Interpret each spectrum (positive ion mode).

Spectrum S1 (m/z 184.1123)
* 92.0494 -> 6 C6H6N+ (C7H8 lost)
* 93.0575 -> 6 C6H7N+•
* 106.0654 -> 15 C7H8N+ (C6H6 lost)
* 107.0733 -> 26 C7H9N+•
* 169.0882 -> 5 C12H11N+•
* 184.1126 -> 100 C13H14N+ (precursor)
Result: [M+H]+ of C13H13N; a weak lead is 4-methyl-N-phenylaniline, Cc1ccc(Nc2ccccc2)cc1 or something close to it. Estimated probability 0.53. tR 1087 s.

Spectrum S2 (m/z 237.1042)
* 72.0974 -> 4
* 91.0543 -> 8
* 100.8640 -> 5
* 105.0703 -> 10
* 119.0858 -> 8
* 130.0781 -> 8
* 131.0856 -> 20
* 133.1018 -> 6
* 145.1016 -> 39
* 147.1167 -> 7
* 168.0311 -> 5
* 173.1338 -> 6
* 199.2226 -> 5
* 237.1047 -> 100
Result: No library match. Ranked ion formulas (unconfirmed): C13H18O2P+ (score 0.23, explains 71%); C15H18K+ (score 0.09, explains 71%). Small ions: 147.1167 C11H15+, 145.1016 C11H13+, 133.1018 C10H13+, 131.0856 C10H11+, 119.0858 C9H11+, 105.0703 C8H9+, 91.0543 C7H7+. Commonly read as 91.0543 (benzyl or tropylium), though other structures fit. tR 1089 s.

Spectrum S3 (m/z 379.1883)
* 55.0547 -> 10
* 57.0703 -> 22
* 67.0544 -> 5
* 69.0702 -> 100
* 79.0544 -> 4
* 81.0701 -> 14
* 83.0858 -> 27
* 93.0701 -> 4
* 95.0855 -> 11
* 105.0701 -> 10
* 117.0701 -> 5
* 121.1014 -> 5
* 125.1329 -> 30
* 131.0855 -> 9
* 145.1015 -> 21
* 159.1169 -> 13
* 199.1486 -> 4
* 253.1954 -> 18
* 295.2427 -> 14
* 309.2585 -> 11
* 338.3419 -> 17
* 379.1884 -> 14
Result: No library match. Ranked ion formulas (unconfirmed): C17H32O7P+ (score 0.23, explains 80%). Small ions: 159.1169 C12H15+, 145.1015 C11H13+, 131.0855 C10H11+, 125.1329 C9H17+, 117.0701 C9H9+, 105.0701 C8H9+, 95.0855 C7H11+, 83.0858 C6H11+, 81.0701 C6H9+, 69.0702 C5H9+, 57.0703 C4H9+, 55.0547 C4H7+. tR 1090 s.

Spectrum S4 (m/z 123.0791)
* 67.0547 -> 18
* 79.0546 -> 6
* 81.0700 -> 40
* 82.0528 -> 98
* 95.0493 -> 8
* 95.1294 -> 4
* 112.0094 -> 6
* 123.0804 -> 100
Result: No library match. No formula scored well. Small ions: 95.0493 C6H7O+, 81.0700 C6H9+, 79.0546 C6H7+, 67.0547 C5H7+. tR 1090 s.

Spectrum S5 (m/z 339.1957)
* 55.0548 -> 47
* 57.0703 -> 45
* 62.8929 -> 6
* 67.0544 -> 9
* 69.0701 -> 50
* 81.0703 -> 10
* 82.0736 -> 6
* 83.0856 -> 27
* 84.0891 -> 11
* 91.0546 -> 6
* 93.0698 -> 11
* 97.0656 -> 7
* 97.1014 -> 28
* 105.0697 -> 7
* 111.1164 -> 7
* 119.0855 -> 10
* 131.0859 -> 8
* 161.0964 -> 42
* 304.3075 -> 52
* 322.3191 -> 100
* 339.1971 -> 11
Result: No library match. No formula scored well. Small ions: 131.0859 C10H11+, 119.0855 C9H11+, 105.0697 C8H9+, 97.1014 C7H13+, 93.0698 C7H9+, 91.0546 C7H7+, 83.0856 C6H11+, 81.0703 C6H9+, 69.0701 C5H9+, 67.0544 C5H7+, 57.0703 C4H9+, 55.0548 C4H7+. tR 1092 s.

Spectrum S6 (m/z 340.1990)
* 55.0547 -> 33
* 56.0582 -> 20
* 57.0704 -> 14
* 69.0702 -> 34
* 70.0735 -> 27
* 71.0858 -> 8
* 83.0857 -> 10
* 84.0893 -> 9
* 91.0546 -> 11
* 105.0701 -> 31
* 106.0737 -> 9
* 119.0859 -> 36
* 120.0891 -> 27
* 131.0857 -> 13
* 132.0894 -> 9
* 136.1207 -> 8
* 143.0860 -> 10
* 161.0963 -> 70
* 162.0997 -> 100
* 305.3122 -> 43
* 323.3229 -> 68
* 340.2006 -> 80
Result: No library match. No formula scored well. Small ions: 143.0860 C11H11+, 131.0857 C10H11+, 119.0859 C9H11+, 105.0701 C8H9+, 91.0546 C7H7+, 83.0857 C6H11+, 71.0858 C5H11+, 69.0702 C5H9+, 57.0704 C4H9+, 55.0547 C4H7+. tR 1095 s.

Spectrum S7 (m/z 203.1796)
* 72.9372 -> 2
* 105.0701 -> 2 C8H9+ (C7H14 lost)
* 115.8641 -> 2
* 119.0858 -> 11 C9H11+ (C6H12 lost)
* 131.1065 -> 2
* 133.1006 -> 4 C10H13+ (C5H10 lost)
* 145.1019 -> 4 C11H13+ (C4H10 lost)
* 147.1169 -> 25 C11H15+ (C4H8 lost)
* 159.1171 -> 4 C12H15+ (C3H8 lost)
* 173.1324 -> 9 C13H17+ (C2H6 lost)
* 175.1483 -> 4 C13H19+ (C2H4 lost)
* 199.8296 -> 2
* 201.1638 -> 3
* 203.1799 -> 100 C15H23+ (precursor)
Result: Tentatively 2,6-di-tert-butyl-4-methylphenol, Cc1cc(C(C)(C)C)c(O)c(C(C)(C)C)c1 (C15H24O, [M+H-H2O]+). Estimated probability 0.56. tR 1095 s.
Chance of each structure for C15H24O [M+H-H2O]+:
  0.56 2,6-di-tert-butyl-4-methylphenol, Cc1cc(C(C)(C)C)c(O)c(C(C)(C)C)c1
  0.44 something else

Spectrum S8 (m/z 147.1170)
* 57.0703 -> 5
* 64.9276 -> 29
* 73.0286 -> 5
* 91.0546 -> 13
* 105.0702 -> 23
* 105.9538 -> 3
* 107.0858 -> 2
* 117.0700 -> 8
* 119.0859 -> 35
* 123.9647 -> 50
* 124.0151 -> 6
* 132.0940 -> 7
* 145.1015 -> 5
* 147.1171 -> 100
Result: Composition C11H15+; not identified further. tR 1098 s.

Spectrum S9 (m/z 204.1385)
* 75.8938 -> 1
* 84.9666 -> 1
* 128.9594 -> 1
* 162.1275 -> 2 C11H16N+ (C2H2O lost)
* 174.0927 -> 2 C11H12NO+ (C2H6 lost)
* 188.1079 -> 10 C12H14NO+ (CH4 lost)
* 189.1154 -> 16 C12H15NO+•
* 204.1387 -> 100 C13H18NO+ (precursor)
Result: Likely formula C13H17NO ([M+H]+, ion C13H18NO+). Estimated probability 0.85. tR 1101 s.

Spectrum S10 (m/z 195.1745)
* 57.0704 -> 48 C4H9+
* 60.9333 -> 4
* 69.0451 -> 7
* 83.0494 -> 8 C5H7O+
* 83.0599 -> 4
* 110.0716 -> 25
* 138.0664 -> 98
* 139.1122 -> 81 C9H15O+ (C4H8 lost)
* 195.1749 -> 100 C13H23O+ (precursor)
Result: Likely formula C13H22O ([M+H]+, ion C13H23O+). Estimated probability 0.88. tR 1103 s.

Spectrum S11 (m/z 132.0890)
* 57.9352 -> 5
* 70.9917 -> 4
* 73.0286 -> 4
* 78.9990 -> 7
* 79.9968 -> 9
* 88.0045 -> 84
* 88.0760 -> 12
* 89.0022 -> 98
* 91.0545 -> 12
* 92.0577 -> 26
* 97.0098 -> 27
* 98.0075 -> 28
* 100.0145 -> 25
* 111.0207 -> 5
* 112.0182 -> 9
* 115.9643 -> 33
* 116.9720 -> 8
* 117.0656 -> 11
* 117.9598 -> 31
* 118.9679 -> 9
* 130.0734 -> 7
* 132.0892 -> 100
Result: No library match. No formula scored well. Small ions: 117.0656 C4H9N2O2+, 88.0760 C4H10NO+. tR 1105 s.

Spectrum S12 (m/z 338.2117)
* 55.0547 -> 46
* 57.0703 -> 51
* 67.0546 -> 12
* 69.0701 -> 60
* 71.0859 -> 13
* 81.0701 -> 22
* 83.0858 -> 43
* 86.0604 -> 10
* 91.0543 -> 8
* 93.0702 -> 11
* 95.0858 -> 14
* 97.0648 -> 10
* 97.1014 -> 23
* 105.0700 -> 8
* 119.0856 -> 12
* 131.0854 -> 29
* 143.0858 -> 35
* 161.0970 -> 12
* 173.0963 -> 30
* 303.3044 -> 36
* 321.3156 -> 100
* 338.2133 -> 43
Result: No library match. No formula scored well. Small ions: 143.0858 C11H11+, 131.0854 C10H11+, 119.0856 C9H11+, 105.0700 C8H9+, 97.1014 C7H13+, 97.0648 C6H9O+, 95.0858 C7H11+, 93.0702 C7H9+, 91.0543 C7H7+, 86.0604 C4H8NO+, 83.0858 C6H11+, 81.0701 C6H9+, 71.0859 C5H11+, 69.0701 C5H9+, 67.0546 C5H7+, 57.0703 C4H9+, 55.0547 C4H7+. tR 1109 s.

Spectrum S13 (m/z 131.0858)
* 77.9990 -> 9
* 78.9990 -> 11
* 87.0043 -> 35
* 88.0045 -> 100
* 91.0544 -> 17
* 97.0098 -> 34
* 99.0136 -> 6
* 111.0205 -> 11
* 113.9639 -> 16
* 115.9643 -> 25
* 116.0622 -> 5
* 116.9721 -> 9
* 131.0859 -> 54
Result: Best ion formula, uncertain: C10H11+. Much of the strong signal is not assigned to this ion. tR 1110 s.

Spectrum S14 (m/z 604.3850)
* 87.0441 -> 20 C4H7O2+
* 121.0649 -> 35 C8H9O+
* 159.2020 -> 4
* 161.0964 -> 23 C11H13O+
* 163.0758 -> 25 C10H11O2+
* 177.1277 -> 100 C12H17O+ (piece *Cc1cc(C)c(O)c(C(C)(C)C)c1)
* 207.1018 -> 54 C12H15O3+
* 219.1389 -> 9 C14H19O2+ (piece *C(=O)CCc1cc(C)c(O)c(C(C)(C)C)c1)
* 263.1375 -> 6
* 263.1646 -> 79 C16H23O3+ (piece *CCOC(=O)CCc1cc(C)c(O)c(C(C)(C)C)c1)
* 345.7364 -> 5
* 475.2352 -> 15
* 483.5896 -> 4
* 531.2980 -> 6 C30H43O8+ (C4H11N lost)
* 604.3840 -> 69 C34H54NO8+ (precursor)
Result: [M+NH4]+ of C34H50O8, probably Cc1cc(CCC(=O)OCCOCCOCCOC(=O)CCc2cc(C)c(O)c(C(C)(C)C)c2)cc(C(C)(C)C)c1O. Estimated probability 0.83. tR 1118 s.
Chance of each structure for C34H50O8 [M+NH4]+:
  0.83 Cc1cc(CCC(=O)OCCOCCOCCOC(=O)CCc2cc(C)c(O)c(C(C)(C)C)c2)cc(C(C)(C)C)c1O
  0.17 something else

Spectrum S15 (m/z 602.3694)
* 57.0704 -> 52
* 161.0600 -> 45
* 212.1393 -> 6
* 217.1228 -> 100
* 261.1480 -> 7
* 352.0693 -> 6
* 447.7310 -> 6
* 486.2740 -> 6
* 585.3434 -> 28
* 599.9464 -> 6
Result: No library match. No formula scored well. Precursor loses NH3 to 585.3434. Small ions: 57.0704 C4H9+. tR 1119 s.

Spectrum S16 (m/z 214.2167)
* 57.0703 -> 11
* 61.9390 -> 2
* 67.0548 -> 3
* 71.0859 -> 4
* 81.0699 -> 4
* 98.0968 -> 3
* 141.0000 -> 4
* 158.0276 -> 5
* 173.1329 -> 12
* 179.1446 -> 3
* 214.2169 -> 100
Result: Best ion formula, uncertain: C13H28NO+. This spectrum alone may not be enough to confirm it. tR 1125 s.

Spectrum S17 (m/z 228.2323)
* 55.0546 -> 8 C4H7+
* 57.0704 -> 8 C4H9+
* 60.0448 -> 18 C2H6NO+
* 67.0545 -> 14 C5H7+
* 69.0702 -> 2 C5H9+
* 71.0860 -> 2 C5H11+
* 81.0700 -> 11 C6H9+
* 83.0858 -> 7 C6H11+
* 95.0857 -> 23 C7H11+
* 97.1015 -> 2 C7H13+
* 109.1014 -> 9 C8H13+
* 111.0804 -> 2 C7H11O+
* 118.9675 -> 7
* 119.9754 -> 8
* 133.1015 -> 2
* 142.9912 -> 3
* 163.9654 -> 13
* 175.1484 -> 12
* 193.1590 -> 11
* 204.1081 -> 2
* 211.1692 -> 3
* 228.2325 -> 100 C14H30NO+ (precursor)
Result: Likely formula C14H29NO ([M+H]+, ion C14H30NO+). Estimated probability 0.84. tR 1126 s.
Chance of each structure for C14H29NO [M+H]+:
  0.15 Tetradecanamide, CCCCCCCCCCCCCC(N)=O
  0.07 N-dodecylacetamide, CCCCCCCCCCCCNC(C)=O
  0.78 something else

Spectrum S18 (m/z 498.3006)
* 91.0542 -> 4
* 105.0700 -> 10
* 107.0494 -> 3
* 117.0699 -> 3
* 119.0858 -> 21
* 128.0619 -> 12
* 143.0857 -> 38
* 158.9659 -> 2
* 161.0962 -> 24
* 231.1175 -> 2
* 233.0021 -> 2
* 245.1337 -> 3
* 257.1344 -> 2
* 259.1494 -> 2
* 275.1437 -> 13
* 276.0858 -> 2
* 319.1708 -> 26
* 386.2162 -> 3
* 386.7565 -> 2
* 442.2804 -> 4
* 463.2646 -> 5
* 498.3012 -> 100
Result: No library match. Ranked ion formulas (unconfirmed): C33H40NO3+ (score 0.80, explains 82%). Assuming C33H40NO3+: peaks explained: 463.2646 C33H35O2+, 319.1708 C22H23O2+, 275.1437 C20H19O+, 259.1494 C20H19+, 245.1337 C19H17+, 231.1175 C18H15+, 161.0962 C11H13O+, 143.0857 C11H11+, 119.0858 C9H11+, 117.0699 C9H9+, 107.0494 C7H7O+, 105.0700 C8H9+, 91.0542 C7H7+. Precursor loses H2O + NH3 to 463.2646. tR 1127 s.

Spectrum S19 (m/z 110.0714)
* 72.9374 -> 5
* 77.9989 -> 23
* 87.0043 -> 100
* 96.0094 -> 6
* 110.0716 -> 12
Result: Best ion formula, uncertain: C5H8N3+. This spectrum alone may not be enough to confirm it. Much of the strong signal is not assigned to this ion. tR 1128 s.

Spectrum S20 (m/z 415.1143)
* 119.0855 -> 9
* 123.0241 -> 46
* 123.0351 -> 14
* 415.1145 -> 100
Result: Likely formula C26H16F2O3 ([M+H]+, ion C26H17F2O3+). Likely class: Benzene and substituted derivatives. Estimated probability 0.81. tR 1128 s.
Chance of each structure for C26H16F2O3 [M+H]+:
  0.49 O=C(c1ccc(F)cc1)c1ccc(Oc2ccc(C(=O)c3ccc(F)cc3)cc2)cc1
  0.05 O=C(c1ccc(Oc2ccc(C(=O)c3cccc(F)c3)cc2)cc1)c1cccc(F)c1
  0.46 something else

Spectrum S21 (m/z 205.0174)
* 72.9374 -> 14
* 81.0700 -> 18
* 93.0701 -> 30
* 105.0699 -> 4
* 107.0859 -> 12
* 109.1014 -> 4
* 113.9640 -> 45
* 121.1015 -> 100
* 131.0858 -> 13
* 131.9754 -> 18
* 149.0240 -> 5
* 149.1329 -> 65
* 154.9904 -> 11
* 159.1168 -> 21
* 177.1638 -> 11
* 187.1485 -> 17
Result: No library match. No formula scored well. Small ions: 81.0700 C6H9+. tR 1132 s.

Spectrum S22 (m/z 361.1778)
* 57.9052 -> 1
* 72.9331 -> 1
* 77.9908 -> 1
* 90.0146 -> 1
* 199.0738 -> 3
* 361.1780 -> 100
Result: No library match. Ranked ion formulas (unconfirmed): C17H30O6P+ (score 0.12, explains 33%). tR 1142 s.

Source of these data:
Organisms in the study include: Eurotium cristatum, Cladosporium tenuissimum, Penicillium sp., Penicillium oxalicum
Sample metadata: method: Q Exactive; medium: tea-based medium; treatment: EGCG bioconversion by fungus
Title: 15 fungal isolates bioconversion EGCG
